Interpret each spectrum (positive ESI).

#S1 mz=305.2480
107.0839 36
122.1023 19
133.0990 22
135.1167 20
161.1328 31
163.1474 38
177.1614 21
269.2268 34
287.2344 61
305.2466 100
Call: Ion formula C20H33O2+; adduct and structure open. RT 362 s.

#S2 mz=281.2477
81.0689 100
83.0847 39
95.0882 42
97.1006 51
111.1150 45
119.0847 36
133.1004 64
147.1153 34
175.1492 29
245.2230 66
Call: Ion formula C18H33O2+; adduct and structure open. RT 363 s.

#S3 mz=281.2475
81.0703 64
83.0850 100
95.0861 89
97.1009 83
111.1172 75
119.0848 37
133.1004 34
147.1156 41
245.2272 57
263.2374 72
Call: Likely formula C18H32O2 ([M+H]+, ion C18H33O2+). RT 364 s.
Annotated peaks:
- m/z 81.0703 C6H9+
- m/z 83.0850 C6H11+
- m/z 95.0861 C7H11+
- m/z 97.1009 C7H13+
- m/z 111.1172 C8H15+
- m/z 119.0848 C9H11+
- m/z 133.1004 C10H13+
- m/z 147.1156 C11H15+
- m/z 263.2374 C18H31O+ loss of H2O

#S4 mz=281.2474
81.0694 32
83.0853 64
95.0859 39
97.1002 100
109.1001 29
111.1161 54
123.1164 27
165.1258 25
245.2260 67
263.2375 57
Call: Likely formula C18H32O2 ([M+H]+, ion C18H33O2+). Likely class: Fatty Acyls. RT 364 s.
Annotated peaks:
- m/z 81.0694 C6H9+
- m/z 83.0853 C6H11+
- m/z 95.0859 C7H11+
- m/z 97.1002 C7H13+
- m/z 109.1001 C8H13+
- m/z 111.1161 C8H15+
- m/z 123.1164 C9H15+
- m/z 245.2260 C18H29+ loss of 2 H2O
- m/z 263.2375 C18H31O+ loss of H2O

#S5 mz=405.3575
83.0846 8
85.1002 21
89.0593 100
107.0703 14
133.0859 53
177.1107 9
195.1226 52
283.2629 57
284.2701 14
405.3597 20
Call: Tentatively 2-[2-[2-(2-pentadecoxyethoxy)ethoxy]ethoxy]ethanol, CCCCCCCCCCCCCCCOCCOCCOCCOCCO or a related isomer (C23H48O5, [M+H]+). Likely class: Organooxygen compounds. RT 365 s.
Ranked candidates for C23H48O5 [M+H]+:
- 0.54 2-[2-[2-(2-pentadecoxyethoxy)ethoxy]ethoxy]ethanol, CCCCCCCCCCCCCCCOCCOCCOCCOCCO
- 0.46 none of these
Annotated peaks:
- m/z 83.0846 C6H11+
- m/z 85.1002 C6H13+
- m/z 107.0703 C4H11O3+
- m/z 195.1226 C8H19O5+
- m/z 405.3597 precursor

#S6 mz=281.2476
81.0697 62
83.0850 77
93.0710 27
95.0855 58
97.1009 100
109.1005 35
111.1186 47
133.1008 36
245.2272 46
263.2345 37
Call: Ion formula C18H33O2+; adduct and structure open. This scan alone may not settle the call. RT 373 s.
Annotated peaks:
- m/z 81.0697 C6H9+
- m/z 83.0850 C6H11+
- m/z 95.0855 C7H11+
- m/z 97.1009 C7H13+
- m/z 109.1005 C8H13+
- m/z 133.1008 C10H13+

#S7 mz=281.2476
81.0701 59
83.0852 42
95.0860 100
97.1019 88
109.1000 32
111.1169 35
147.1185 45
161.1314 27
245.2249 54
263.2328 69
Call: Ion formula C18H33O2+; adduct and structure open. This scan alone may not settle the call. RT 374 s.
Annotated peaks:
- m/z 81.0701 C6H9+
- m/z 83.0852 C6H11+
- m/z 95.0860 C7H11+
- m/z 97.1019 C7H13+
- m/z 109.1000 C8H13+
- m/z 111.1169 C8H15+
- m/z 245.2249 C18H29+ loss of 2 H2O

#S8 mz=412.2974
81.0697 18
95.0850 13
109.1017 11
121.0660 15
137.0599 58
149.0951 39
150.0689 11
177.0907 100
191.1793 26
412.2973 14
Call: By mass alone: 137.0599 C8H9O2+, 95.0850 C7H11+, 81.0697 C6H9+. RT 375 s.

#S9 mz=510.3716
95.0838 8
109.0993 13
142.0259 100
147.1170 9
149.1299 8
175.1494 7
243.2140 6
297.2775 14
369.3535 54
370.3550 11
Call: Best ion formula, uncertain: C29H53NO4P+. This scan alone may not settle the call. RT 377 s.
Annotated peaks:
- m/z 142.0259 C2H9NO4P+
- m/z 147.1170 C11H15+

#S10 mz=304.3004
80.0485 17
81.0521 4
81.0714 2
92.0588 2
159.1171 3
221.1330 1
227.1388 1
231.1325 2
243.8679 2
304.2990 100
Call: Tentatively Cetylpyridinium, CCCCCCCCCCCCCCCC[n+]1ccccc1 or a related isomer (C21H38N, [M]+). Likely class: Pyridines and derivatives. RT 380 s.
Ranked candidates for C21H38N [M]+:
- 0.39 Cetylpyridinium, CCCCCCCCCCCCCCCC[n+]1ccccc1
- 0.61 none of these
Annotated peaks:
- m/z 80.0485 C5H6N+
- m/z 159.1171 C12H15+
- m/z 304.2990 precursor

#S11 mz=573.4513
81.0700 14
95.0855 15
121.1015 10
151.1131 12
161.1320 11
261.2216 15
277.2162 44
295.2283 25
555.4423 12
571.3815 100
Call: Best ion formula, uncertain: C36H61O5+. RT 380 s.

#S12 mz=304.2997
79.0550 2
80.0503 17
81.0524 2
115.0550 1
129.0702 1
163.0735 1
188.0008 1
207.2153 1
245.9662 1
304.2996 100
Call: Best ion formula, uncertain: C21H38N+. RT 381 s.

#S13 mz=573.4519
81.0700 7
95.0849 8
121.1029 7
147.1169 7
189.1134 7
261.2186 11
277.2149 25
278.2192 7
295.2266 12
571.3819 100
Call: Best ion formula, uncertain: C36H61O5+. Much of the strong signal is not assigned to this ion. RT 381 s.

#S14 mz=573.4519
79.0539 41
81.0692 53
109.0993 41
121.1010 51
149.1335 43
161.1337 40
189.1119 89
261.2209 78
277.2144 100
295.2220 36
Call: Likely formula C36H60O5 ([M+H]+, ion C36H61O5+). RT 383 s.
Annotated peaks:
- m/z 79.0539 C6H7+
- m/z 81.0692 C6H9+
- m/z 121.1010 C9H13+
- m/z 189.1119 C9H17O4+
- m/z 261.2209 C18H29O+
- m/z 277.2144 C18H29O2+

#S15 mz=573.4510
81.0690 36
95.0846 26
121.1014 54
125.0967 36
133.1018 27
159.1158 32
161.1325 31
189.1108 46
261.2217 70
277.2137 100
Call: Likely formula C36H60O5 ([M+H]+, ion C36H61O5+). RT 384 s.
Annotated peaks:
- m/z 81.0690 C6H9+
- m/z 95.0846 C7H11+
- m/z 121.1014 C9H13+
- m/z 125.0967 C8H13O+
- m/z 133.1018 C10H13+
- m/z 159.1158 C12H15+
- m/z 161.1325 C12H17+
- m/z 189.1108 C9H17O4+
- m/z 261.2217 C18H29O+

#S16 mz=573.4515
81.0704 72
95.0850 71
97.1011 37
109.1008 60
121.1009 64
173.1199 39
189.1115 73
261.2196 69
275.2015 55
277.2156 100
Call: Likely formula C36H60O5 ([M+H]+, ion C36H61O5+). RT 385 s.
Annotated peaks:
- m/z 81.0704 C6H9+
- m/z 95.0850 C7H11+
- m/z 97.1011 C7H13+
- m/z 109.1008 C8H13+
- m/z 121.1009 C9H13+
- m/z 189.1115 C9H17O4+
- m/z 261.2196 C18H29O+
- m/z 277.2156 C18H29O2+

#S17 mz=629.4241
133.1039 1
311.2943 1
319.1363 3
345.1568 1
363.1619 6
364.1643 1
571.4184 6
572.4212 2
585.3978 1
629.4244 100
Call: Likely formula C32H62O10 ([M+Na]+, ion C32H62NaO10+). This scan alone may not settle the call. RT 387 s.
Ranked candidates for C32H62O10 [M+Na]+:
- 0.27 polysorbate 60, CCCCCCCCCCCCCCCCCC(=O)OCCOCC(OCCO)C1OCC(OCCO)C1OCCO
- 0.73 none of these
Annotated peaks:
- m/z 311.2943 C20H39O2+
- m/z 319.1363 C12H24NaO8+
- m/z 363.1619 C14H28NaO9+
- m/z 629.4244 precursor

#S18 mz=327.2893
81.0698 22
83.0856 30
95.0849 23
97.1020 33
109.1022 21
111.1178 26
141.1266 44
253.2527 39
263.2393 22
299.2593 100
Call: Best ion formula, uncertain: C20H39O3+. This scan alone may not settle the call. RT 391 s.

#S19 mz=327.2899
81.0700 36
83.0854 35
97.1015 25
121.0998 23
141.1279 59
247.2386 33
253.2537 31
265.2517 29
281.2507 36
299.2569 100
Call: Best ion formula, uncertain: C20H39O3+. RT 392 s.

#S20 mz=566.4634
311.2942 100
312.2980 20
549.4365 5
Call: [M+NH4]+ of C30H60O8; probably CCCCCCCCCCCCCCCCCC(=O)OCCOCCOCCOCCOCCOCCO or a near isomer. Likely class: Fatty Acyls. RT 394 s.
Ranked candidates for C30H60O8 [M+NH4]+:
- 0.72 CCCCCCCCCCCCCCCCCC(=O)OCCOCCOCCOCCOCCOCCO
- 0.28 none of these
Annotated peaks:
- m/z 311.2942 C20H39O2+
- m/z 549.4365 C30H61O8+ loss of NH3

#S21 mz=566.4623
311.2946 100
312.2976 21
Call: [M+NH4]+ of C30H60O8; probably CCCCCCCCCCCCCCCCCC(=O)OCCOCCOCCOCCOCCOCCO or a near isomer. Likely class: Fatty Acyls. RT 395 s.
Ranked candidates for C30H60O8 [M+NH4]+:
- 0.72 CCCCCCCCCCCCCCCCCC(=O)OCCOCCOCCOCCOCCOCCO
- 0.28 none of these
Annotated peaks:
- m/z 311.2946 C20H39O2+

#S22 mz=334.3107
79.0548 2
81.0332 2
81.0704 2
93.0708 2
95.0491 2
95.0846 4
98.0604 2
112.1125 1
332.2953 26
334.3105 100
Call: Ion formula C22H40NO+; adduct and structure open. RT 395 s.

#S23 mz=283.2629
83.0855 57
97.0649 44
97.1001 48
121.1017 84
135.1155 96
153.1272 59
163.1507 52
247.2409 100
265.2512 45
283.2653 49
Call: Ion formula C18H35O2+; adduct and structure open. This scan alone may not settle the call. RT 396 s.

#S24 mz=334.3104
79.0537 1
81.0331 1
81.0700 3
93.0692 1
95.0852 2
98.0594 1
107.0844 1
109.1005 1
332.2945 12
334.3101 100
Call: Ion formula C22H40NO+; adduct and structure open. RT 396 s.

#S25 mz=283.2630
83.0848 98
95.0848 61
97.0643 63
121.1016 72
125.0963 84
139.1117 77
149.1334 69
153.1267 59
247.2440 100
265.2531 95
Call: Ion formula C18H35O2+; adduct and structure open. Possibly formed in the source. RT 396 s.
Annotated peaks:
- m/z 83.0848 C6H11+
- m/z 95.0848 C7H11+
- m/z 97.0643 C6H9O+
- m/z 121.1016 C9H13+
- m/z 125.0963 C8H13O+
- m/z 139.1117 C9H15O+
- m/z 153.1267 C10H17O+
- m/z 265.2531 C18H33O+ loss of H2O

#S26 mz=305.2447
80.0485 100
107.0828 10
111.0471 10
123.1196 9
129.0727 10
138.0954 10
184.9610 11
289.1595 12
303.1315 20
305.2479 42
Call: Ion formula C18H34NaO2+; adduct and structure open. Another ion of the same compound would help confirm this. RT 398 s.

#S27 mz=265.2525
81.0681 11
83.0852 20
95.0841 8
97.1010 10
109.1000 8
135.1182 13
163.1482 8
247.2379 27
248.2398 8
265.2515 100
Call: Ion formula C18H33O+; adduct and structure open. Possibly formed in the source. RT 399 s.

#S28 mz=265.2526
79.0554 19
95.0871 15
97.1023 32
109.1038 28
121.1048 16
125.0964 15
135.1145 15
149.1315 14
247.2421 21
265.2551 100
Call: Losses from the precursor: H2O to 247.2421. By mass alone: 149.1315 C11H17+, 125.0964 C8H13O+. RT 400 s.

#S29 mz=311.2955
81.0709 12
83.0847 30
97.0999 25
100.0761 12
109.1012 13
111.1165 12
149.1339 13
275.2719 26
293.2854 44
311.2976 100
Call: Losses from the precursor: H2O to 293.2854. By mass alone: 111.1165 C8H15+, 109.1012 C8H13+, 100.0761 C5H10NO+, 83.0847 C6H11+. RT 401 s.

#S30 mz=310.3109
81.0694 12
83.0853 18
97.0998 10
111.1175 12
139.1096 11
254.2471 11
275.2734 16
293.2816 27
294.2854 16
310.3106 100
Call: Ion formula C20H40NO+; adduct and structure open. RT 402 s.

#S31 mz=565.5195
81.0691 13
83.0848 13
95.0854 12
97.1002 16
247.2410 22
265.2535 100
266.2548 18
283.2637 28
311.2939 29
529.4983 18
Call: Ion formula C36H69O4+; adduct and structure open. RT 402 s.
Annotated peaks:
- m/z 81.0691 C6H9+
- m/z 83.0848 C6H11+
- m/z 95.0854 C7H11+
- m/z 97.1002 C7H13+
- m/z 247.2410 C18H31+
- m/z 283.2637 C18H35O2+
- m/z 311.2939 C20H39O2+
- m/z 529.4983 C36H65O2+ loss of 2 H2O

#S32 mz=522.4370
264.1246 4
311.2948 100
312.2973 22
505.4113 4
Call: Ion formula C28H60NO7+; adduct and structure open. Much of the strong signal is not assigned to this ion. RT 402 s.

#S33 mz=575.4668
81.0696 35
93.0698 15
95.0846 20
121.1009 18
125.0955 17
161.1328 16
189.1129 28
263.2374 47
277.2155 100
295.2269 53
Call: Ion formula C36H63O5+; adduct and structure open. This scan alone may not settle the call. RT 403 s.
Annotated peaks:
- m/z 81.0696 C6H9+
- m/z 93.0698 C7H9+
- m/z 95.0846 C7H11+
- m/z 121.1009 C9H13+
- m/z 125.0955 C8H13O+
- m/z 161.1328 C12H17+
- m/z 263.2374 C18H31O+
- m/z 277.2155 C18H29O2+
- m/z 295.2269 C18H31O3+

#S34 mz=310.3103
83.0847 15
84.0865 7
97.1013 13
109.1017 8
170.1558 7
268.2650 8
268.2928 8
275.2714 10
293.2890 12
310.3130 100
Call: By mass alone: 97.1013 C7H13+, 83.0847 C6H11+. RT 404 s.

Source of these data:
Sample origin: Homo sapiens
Mass spectrometer: maXis
Sample: extract: 90% ethanol; method: RP C18 LC-MS/MS positive, maXis qTOF; material: feces (swab extract)
Study: AMG 500 antibiotics 09222016
Tags: Fecal, American Gut, antibiotic
Accession: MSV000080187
